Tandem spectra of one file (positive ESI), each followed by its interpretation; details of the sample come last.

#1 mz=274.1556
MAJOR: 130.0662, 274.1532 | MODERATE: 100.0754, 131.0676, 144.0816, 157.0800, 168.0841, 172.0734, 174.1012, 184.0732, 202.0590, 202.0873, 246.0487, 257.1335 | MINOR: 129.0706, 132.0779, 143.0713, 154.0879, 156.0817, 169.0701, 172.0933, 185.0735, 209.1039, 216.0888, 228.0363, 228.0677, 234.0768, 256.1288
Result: Fragment formulas: 202.0873 C12H12NO2+, 184.0732 C12H10NO+, 174.1012 C10H12N3+, 172.0734 C11H10NO+, 144.0816 C10H10N+, 130.0662 C9H8N+. Best ion formula, uncertain: C15H20N3O2+. It comes off at 188 s.

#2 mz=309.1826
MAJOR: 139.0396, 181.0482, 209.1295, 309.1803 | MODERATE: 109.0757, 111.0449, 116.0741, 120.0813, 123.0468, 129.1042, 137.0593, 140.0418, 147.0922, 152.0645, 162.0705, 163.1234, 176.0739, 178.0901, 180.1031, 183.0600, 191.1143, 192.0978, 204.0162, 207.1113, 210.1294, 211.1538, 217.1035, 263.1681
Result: Precursor loses C6H10O4 to 163.1234. Candidate ion formulas, none certain: C16H25N2O4+, score 0.09. It comes off at 189 s.

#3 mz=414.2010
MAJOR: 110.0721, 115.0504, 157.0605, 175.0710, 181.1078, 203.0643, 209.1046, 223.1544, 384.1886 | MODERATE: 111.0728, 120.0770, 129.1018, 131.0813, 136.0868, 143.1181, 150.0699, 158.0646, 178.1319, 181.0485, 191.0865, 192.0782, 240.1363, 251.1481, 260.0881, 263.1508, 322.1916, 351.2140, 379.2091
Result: Precursor loses CH2O to 384.1886. It comes off at 190 s.

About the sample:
Organism or sample type: Homo sapiens
Instrument: maXis
Study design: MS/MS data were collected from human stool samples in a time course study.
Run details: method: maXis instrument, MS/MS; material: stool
Study: Human Stool Study from Human Stool
